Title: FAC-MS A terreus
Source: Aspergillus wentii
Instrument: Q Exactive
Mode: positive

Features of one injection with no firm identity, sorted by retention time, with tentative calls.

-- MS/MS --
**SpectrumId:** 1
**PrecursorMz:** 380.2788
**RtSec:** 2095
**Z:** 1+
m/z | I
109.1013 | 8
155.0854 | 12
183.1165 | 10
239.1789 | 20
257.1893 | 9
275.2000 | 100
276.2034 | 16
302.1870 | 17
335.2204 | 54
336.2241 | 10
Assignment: Small ions: 155.0854 C12H11+, 109.1013 C8H13+. No formula scored well. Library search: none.

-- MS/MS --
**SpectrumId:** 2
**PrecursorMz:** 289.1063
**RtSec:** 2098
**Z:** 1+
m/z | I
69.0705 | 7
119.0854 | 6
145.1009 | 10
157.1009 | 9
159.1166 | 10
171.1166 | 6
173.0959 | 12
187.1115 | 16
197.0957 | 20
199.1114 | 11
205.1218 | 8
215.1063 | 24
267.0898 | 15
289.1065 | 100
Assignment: Small ions: 171.1166 C13H15+, 159.1166 C12H15+, 157.1009 C12H13+, 145.1009 C11H13+, 119.0854 C9H11+. No formula scored well. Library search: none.

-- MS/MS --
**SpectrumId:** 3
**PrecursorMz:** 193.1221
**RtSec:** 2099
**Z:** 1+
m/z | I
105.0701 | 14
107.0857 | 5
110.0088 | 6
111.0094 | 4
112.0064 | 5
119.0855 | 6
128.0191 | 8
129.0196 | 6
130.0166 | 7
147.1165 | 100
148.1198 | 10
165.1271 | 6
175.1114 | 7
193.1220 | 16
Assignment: Small ions: 165.1271 C11H17O+, 147.1165 C11H15+, 119.0855 C9H11+, 107.0857 C8H11+, 105.0701 C8H9+. No formula scored well. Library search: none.

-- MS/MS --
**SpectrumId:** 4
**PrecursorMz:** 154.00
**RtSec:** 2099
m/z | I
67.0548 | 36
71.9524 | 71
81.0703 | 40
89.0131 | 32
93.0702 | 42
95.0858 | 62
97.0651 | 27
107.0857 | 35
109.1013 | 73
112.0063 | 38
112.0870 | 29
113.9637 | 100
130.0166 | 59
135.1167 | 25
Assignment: No formula scored well. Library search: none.

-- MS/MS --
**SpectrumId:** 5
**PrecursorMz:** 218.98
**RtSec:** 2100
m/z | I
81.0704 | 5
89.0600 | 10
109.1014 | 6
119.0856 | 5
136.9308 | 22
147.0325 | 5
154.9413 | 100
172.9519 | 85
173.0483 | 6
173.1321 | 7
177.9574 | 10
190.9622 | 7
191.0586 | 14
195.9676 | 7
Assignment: No formula scored well. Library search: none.

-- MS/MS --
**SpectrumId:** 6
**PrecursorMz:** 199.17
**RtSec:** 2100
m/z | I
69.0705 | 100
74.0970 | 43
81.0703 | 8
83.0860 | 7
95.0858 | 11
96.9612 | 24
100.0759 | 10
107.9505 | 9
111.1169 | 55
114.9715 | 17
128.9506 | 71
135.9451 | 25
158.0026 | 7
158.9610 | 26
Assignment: Small ions: 111.1169 C8H15+, 95.0858 C7H11+. No formula scored well. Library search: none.

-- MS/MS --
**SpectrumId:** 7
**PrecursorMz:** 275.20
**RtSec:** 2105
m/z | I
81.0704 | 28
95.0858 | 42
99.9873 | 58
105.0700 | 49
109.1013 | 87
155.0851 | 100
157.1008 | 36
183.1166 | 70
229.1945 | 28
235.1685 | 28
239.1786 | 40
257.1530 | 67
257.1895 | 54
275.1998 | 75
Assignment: Small ions: 157.1008 C12H13+, 109.1013 C8H13+, 105.0700 C8H9+, 95.0858 C7H11+. No formula scored well. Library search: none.

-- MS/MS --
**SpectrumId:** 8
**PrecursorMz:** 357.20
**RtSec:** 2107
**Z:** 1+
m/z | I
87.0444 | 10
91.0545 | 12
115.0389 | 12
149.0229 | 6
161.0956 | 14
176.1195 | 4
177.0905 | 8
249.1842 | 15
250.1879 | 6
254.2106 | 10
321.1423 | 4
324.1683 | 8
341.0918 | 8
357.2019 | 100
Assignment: Small ions: 161.0956 C11H13O+, 115.0389 C5H7O3+, 91.0545 C7H7+, 87.0444 C4H7O2+. Often a marker: 91.0545 (benzyl or tropylium); isomers are possible. No formula scored well. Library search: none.

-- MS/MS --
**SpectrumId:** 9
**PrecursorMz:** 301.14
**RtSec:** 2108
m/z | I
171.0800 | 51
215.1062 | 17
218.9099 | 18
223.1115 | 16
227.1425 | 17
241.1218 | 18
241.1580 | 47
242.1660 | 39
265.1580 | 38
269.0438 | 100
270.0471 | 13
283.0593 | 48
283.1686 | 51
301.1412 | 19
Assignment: No formula scored well. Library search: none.

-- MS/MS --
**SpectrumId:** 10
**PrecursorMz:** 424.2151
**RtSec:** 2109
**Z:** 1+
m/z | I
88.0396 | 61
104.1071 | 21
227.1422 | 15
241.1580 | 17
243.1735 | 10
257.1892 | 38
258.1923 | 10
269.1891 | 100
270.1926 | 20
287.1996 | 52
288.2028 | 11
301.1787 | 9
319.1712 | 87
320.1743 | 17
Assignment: Small ions: 104.1071 C5H14NO+, 88.0396 C3H6NO2+. Often a marker: 104.1071 (choline); isomers are possible. No formula scored well. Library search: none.

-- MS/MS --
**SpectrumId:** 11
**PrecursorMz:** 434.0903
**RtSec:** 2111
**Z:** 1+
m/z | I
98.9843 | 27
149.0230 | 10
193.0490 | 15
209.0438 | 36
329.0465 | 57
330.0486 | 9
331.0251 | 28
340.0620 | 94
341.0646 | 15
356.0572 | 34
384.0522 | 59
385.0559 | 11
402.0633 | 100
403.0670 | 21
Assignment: No formula scored well. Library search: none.

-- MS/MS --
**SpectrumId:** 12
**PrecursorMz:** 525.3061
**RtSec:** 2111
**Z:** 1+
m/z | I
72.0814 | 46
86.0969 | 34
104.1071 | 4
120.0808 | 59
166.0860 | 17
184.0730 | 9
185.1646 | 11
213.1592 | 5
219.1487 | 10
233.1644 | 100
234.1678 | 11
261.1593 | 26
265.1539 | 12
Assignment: Small ions: 166.0860 C9H12NO2+, 120.0808 C8H10N+. Often a marker: 120.0808 (phenylalanine immonium); isomers are possible. No formula scored well. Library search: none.

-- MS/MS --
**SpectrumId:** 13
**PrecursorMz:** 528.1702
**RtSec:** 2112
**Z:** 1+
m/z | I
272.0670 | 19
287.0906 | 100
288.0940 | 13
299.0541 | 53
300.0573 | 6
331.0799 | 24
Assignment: No formula scored well. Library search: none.

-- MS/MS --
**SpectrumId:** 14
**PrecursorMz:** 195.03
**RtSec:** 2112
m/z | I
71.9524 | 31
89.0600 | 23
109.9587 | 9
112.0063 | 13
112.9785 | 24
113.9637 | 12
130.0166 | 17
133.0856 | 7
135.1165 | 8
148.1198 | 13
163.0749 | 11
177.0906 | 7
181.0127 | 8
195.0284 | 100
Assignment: No formula scored well. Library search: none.

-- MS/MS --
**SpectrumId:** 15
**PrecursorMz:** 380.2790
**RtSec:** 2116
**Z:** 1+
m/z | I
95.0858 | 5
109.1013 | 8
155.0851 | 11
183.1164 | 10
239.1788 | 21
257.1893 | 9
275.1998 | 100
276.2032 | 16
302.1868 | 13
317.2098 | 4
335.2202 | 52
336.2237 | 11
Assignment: Small ions: 155.0851 C12H11+, 109.1013 C8H13+. No formula scored well. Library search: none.
